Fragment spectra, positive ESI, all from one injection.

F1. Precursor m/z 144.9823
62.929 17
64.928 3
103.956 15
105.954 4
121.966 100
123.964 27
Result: Reads as inorganic or metal-containing ion. Estimated probability 0.80. RT 347 s.

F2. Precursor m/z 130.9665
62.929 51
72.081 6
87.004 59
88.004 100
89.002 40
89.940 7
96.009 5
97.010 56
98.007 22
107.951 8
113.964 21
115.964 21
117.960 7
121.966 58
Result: Unassigned. RT 353 s.

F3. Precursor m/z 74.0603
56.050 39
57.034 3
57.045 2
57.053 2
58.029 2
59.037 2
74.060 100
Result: C3H8NO+; most likely C3H7NO as [M+H]+. No structure assigned. Estimated probability 0.96. RT 357 s.
Possible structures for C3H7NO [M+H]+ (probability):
- Aminoacetone, CC(=O)CN: 42%
- Acetone oxime, CC(C)=NO: 6%
- N-Methylacetamide, CNC(C)=O: 3%
- 3-Aminopropanal, NCCC=O: 3%
- something else: 46%
Fragment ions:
- 56.050 = C3H6N+ (loss of H2O)
- 57.034 = C3H5O+ (loss of NH3)
- 58.029 = C2H4NO+ (loss of CH4)
- 74.060 = C3H8NO+ (precursor)

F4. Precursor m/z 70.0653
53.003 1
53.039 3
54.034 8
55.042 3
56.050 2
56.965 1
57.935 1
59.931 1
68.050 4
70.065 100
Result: C4H8N+; most likely C4H7N as [M+H]+. No structure assigned. Estimated probability 0.78. RT 337 s.
Possible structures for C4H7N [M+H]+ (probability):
- Butyronitrile, CCCC#N: 6%
- Isobutyronitrile, CC(C)C#N: 6%
- Pyrroline, C1=CNCC1: 5%
- something else: 83%
Fragment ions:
- 53.039 = C4H5+ (loss of NH3)
- 54.034 = C3H4N+ (loss of CH4)
- 56.050 = C3H6N+ (loss of CH2)
- 70.065 = C4H8N+ (precursor)

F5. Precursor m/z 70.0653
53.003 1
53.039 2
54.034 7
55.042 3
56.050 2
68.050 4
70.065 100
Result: C4H8N+; most likely C4H7N as [M+H]+. No structure assigned. Estimated probability 0.99. RT 351 s.
Possible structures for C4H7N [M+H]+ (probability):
- 1-Pyrroline, C1=NCCC1: 15%
- 2-methylcyclopropan-1-imine, CC1CC1=N: 4%
- something else: 81%
Fragment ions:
- 53.039 = C4H5+ (loss of NH3)
- 54.034 = C3H4N+ (loss of CH4)
- 56.050 = C3H6N+ (loss of CH2)
- 70.065 = C4H8N+ (precursor)

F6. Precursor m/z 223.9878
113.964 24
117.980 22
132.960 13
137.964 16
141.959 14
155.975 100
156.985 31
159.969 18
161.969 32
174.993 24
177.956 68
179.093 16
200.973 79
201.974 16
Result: Reads as inorganic or metal-containing ion. Estimated probability 0.80. RT 369 s.

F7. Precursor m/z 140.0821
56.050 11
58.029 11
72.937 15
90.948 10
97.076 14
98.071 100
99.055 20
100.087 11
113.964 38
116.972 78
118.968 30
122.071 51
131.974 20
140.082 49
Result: C6H10N3O+; most likely C6H9N3O as [M+H]+. No structure assigned. Estimated probability 0.83. RT 360 s.
Fragment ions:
- 56.050 = C3H6N+ (loss of C3H4N2O)
- 58.029 = C2H4NO+ (loss of C4H6N2)
- 97.076 = C5H9N2+ (loss of HNCO)
- 98.071 = C4H8N3+ (loss of C2H2O)
- 99.055 = C4H7N2O+ (loss of C2H3N)
- 122.071 = C6H8N3+ (loss of H2O)
- 140.082 = C6H10N3O+ (precursor)

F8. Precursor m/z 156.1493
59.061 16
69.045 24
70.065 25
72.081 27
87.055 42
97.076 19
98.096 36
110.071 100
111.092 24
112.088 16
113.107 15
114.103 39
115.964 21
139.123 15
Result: Tentative composition C8H18N3+. Estimated probability 0.76. RT 365 s.
Fragment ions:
- 59.061 = C2H7N2+ (loss of C6H11N)
- 69.045 = C3H5N2+ (loss of C5H13N)
- 70.065 = C4H8N+ (loss of C4H10N2)
- 72.081 = C4H10N+ (loss of C4H8N2)
- 97.076 = C5H9N2+ (loss of C3H9N)
- 98.096 = C6H12N+ (loss of C2H6N2)
- 111.092 = C6H11N2+ (loss of C2H7N)
- 112.088 = C5H10N3+ (loss of C3H8)
- 113.107 = C6H13N2+ (loss of C2H5N)
- 114.103 = C5H12N3+ (loss of C3H6)
- 139.123 = C8H15N2+ (loss of NH3)

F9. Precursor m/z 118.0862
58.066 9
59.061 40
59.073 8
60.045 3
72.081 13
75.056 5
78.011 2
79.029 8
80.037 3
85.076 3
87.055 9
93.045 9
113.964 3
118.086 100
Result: Composition C5H12NO2+; not identified further. RT 372 s.

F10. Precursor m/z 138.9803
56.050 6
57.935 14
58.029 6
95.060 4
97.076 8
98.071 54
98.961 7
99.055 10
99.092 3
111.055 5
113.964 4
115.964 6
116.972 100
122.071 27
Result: No confident match or formula. RT 346 s.

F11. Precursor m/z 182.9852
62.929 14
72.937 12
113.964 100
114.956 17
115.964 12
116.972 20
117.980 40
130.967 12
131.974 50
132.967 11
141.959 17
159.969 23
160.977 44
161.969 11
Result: Reads as inorganic or metal-containing ion. Estimated probability 0.80. RT 363 s.

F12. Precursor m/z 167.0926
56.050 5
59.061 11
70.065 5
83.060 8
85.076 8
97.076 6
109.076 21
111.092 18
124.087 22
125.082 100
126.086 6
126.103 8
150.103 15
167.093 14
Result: C7H11N4O+; most likely C7H10N4O as [M+H]+. No structure assigned. Class: Organonitrogen compounds. Estimated probability 0.89. RT 370 s.
Possible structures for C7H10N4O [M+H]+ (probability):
- CC(=O)Nc1nc(C)nc(C)n1 (in silico): 9%
- CC(=O)Nc1nnc(C)c(C)n1 (in silico): 5%
- N-(4-amino-2-methylpyrimidin-5-yl)acetamide, CC(=O)Nc1cnc(C)nc1N: 4%
- something else: 82%
Fragment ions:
- 56.050 = C3H6N+ (loss of C4H5N3O)
- 59.061 = C2H7N2+ (loss of C5H4N2O)
- 70.065 = C4H8N+ (loss of C3H3N3O)
- 83.060 = C4H7N2+ (loss of C3H4N2O)
- 85.076 = C4H9N2+ (loss of C3H2N2O)
- 97.076 = C5H9N2+ (loss of C2H2N2O)
- 109.076 = C6H9N2+ (loss of CH2N2O)
- 111.092 = C6H11N2+ (loss of CN2O)
- 124.087 = C6H10N3+ (loss of HNCO)
- 125.082 = C5H9N4+ (loss of C2H2O)
- 167.093 = C7H11N4O+ (precursor)

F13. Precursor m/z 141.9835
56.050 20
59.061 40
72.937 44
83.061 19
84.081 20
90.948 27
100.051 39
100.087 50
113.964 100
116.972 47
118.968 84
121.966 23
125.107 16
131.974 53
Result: Unknown. RT 360 s.

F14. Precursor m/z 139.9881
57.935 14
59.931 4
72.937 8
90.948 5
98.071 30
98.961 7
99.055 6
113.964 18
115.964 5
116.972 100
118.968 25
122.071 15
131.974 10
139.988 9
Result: Reads as inorganic or metal-containing ion. Estimated probability 0.80. RT 339 s.

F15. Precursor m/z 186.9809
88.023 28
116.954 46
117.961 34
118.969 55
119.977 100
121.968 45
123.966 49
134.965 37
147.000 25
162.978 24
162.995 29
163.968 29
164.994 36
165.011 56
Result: Reads as inorganic or metal-containing ion. This scan alone may not settle the call. Estimated probability 0.72. RT 352 s.

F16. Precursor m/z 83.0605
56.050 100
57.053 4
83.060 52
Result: C4H7N2+; most likely C4H6N2 as [M+H]+. No structure assigned. Estimated probability 0.95. RT 342 s.
Possible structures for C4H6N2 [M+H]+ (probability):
- Fomepizole, Cc1cn[nH]c1: 39%
- 4-methylimidazole, Cc1cnc[nH]1: 9%
- something else: 52%
Fragment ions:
- 56.050 = C3H6N+ (loss of HCN)
- 83.060 = C4H7N2+ (precursor)

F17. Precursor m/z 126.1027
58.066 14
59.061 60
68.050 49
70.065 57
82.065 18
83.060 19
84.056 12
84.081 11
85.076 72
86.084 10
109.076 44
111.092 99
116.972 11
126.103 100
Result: Composition C6H12N3+; not identified further. Estimated probability 1.00. RT 338 s.
Fragment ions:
- 58.066 = C3H8N+ (loss of C3H4N2)
- 59.061 = C2H7N2+ (loss of C4H5N)
- 68.050 = C4H6N+ (loss of C2H6N2)
- 70.065 = C4H8N+ (loss of C2H4N2)
- 82.065 = C5H8N+ (loss of CH4N2)
- 83.060 = C4H7N2+ (loss of C2H5N)
- 84.056 = C3H6N3+ (loss of C3H6)
- 84.081 = C5H10N+ (loss of CH2N2)
- 85.076 = C4H9N2+ (loss of C2H3N)
- 109.076 = C6H9N2+ (loss of NH3)
- 126.103 = C6H12N3+ (precursor)

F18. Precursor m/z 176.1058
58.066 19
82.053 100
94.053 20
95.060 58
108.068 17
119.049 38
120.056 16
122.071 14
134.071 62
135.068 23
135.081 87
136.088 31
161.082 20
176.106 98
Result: Tentative composition C11H14NO+. The call may need more than this one scan. RT 352 s.

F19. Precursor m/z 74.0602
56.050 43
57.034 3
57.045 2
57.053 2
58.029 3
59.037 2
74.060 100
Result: C3H8NO+; most likely C3H7NO as [M+H]+. No structure assigned. Estimated probability 0.96. RT 367 s.
Possible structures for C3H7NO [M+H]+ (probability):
- Aminoacetone, CC(=O)CN: 42%
- Acetone oxime, CC(C)=NO: 6%
- N-Methylacetamide, CNC(C)=O: 3%
- 3-Aminopropanal, NCCC=O: 3%
- something else: 46%
Fragment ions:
- 56.050 = C3H6N+ (loss of H2O)
- 57.034 = C3H5O+ (loss of NH3)
- 58.029 = C2H4NO+ (loss of CH4)
- 74.060 = C3H8NO+ (precursor)

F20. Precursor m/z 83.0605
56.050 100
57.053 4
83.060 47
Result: C4H7N2+; most likely C4H6N2 as [M+H]+. No structure assigned. Estimated probability 0.95. RT 352 s.
Possible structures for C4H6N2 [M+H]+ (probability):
- Fomepizole, Cc1cn[nH]c1: 39%
- 4-methylimidazole, Cc1cnc[nH]1: 9%
- something else: 52%
Fragment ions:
- 56.050 = C3H6N+ (loss of HCN)
- 83.060 = C4H7N2+ (precursor)

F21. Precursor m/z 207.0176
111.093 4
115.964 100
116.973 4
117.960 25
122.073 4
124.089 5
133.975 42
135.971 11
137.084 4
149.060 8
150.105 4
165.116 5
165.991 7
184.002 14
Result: Reads as inorganic or metal-containing ion. This scan alone may not settle the call. Estimated probability 0.78. RT 345 s.

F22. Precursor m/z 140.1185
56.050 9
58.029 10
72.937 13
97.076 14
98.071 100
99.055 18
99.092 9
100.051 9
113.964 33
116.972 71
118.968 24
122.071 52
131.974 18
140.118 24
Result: C7H14N3+; most likely C7H13N3 as [M+H]+. No structure assigned. Much of the strong signal is not assigned to this ion. RT 371 s.

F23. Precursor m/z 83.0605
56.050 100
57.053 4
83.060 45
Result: C4H7N2+; most likely C4H6N2 as [M+H]+. No structure assigned. Estimated probability 0.95. RT 362 s.
Possible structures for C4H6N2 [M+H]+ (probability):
- Fomepizole, Cc1cn[nH]c1: 39%
- 4-methylimidazole, Cc1cnc[nH]1: 9%
- something else: 52%
Fragment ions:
- 56.050 = C3H6N+ (loss of HCN)
- 83.060 = C4H7N2+ (precursor)

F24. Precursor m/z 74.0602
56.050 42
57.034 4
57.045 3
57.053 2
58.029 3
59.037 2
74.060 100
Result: C3H8NO+; most likely C3H7NO as [M+H]+. No structure assigned. Estimated probability 0.96. RT 346 s.
Possible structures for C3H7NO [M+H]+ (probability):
- Aminoacetone, CC(=O)CN: 42%
- Acetone oxime, CC(C)=NO: 6%
- N-Methylacetamide, CNC(C)=O: 3%
- 3-Aminopropanal, NCCC=O: 3%
- something else: 46%
Fragment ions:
- 56.050 = C3H6N+ (loss of H2O)
- 57.034 = C3H5O+ (loss of NH3)
- 58.029 = C2H4NO+ (loss of CH4)
- 74.060 = C3H8NO+ (precursor)

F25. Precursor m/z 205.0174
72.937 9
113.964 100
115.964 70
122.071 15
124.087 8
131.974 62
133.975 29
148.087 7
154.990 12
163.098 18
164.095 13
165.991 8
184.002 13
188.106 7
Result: Probably not a sample metabolite as such: iron adduct ion, FeC7H9N4+. Estimated probability 0.77. RT 368 s.

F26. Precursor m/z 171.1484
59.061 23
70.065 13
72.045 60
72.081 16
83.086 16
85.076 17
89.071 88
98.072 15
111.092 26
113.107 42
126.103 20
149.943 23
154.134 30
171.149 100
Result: [M+H]+ of C9H18N2O; best candidate, uncertain: 3-Cyclohexyl-1,1-dimethylurea, CN(C)C(=O)NC1CCCCC1. Estimated probability 0.52. RT 371 s.
Possible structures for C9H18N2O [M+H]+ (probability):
- 3-Cyclohexyl-1,1-dimethylurea, CN(C)C(=O)NC1CCCCC1: 52%
- something else: 48%
Fragment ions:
- 59.061 = C2H7N2+ (loss of C7H12O)
- 70.065 = C4H8N+ (loss of C5H11NO)
- 72.045 = C3H6NO+ (loss of C6H13N)
- 72.081 = C4H10N+ (loss of C5H9NO)
- 83.086 = C6H11+ (loss of C3H8N2O)
- 85.076 = C4H9N2+ (loss of C5H10O)
- 89.071 = C3H9N2O+ (loss of C6H10)
- 111.092 = C6H11N2+ (loss of C3H8O)
- 113.107 = C6H13N2+ (loss of C3H6O)
- 171.149 = C9H19N2O+ (precursor)

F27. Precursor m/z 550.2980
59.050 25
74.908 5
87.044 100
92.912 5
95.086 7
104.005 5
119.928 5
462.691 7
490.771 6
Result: Low-mass fragments fit 95.086 C7H11+, 87.044 C4H7O2+, 59.050 C3H7O+. RT 338 s.

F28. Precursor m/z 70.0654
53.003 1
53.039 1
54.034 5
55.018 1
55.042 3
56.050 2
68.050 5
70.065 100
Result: C4H8N+; most likely C4H7N as [M+H]+. No structure assigned. Estimated probability 0.99. RT 363 s.
Possible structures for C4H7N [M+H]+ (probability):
- 1-Pyrroline, C1=NCCC1: 15%
- 2-methylcyclopropan-1-imine, CC1CC1=N: 4%
- something else: 81%
Fragment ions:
- 53.039 = C4H5+ (loss of NH3)
- 54.034 = C3H4N+ (loss of CH4)
- 56.050 = C3H6N+ (loss of CH2)
- 70.065 = C4H8N+ (precursor)

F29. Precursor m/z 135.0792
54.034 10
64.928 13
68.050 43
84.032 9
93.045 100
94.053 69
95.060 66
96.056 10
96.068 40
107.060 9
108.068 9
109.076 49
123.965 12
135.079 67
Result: Low-mass fragments fit 107.060 C6H7N2+, 95.060 C5H7N2+, 93.045 C5H5N2+, 68.050 C4H6N+. RT 371 s.

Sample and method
Acquired on: Q-Exactive
Sample: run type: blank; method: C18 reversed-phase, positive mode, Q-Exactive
Project: Mouse Blood Metabolites
Accession: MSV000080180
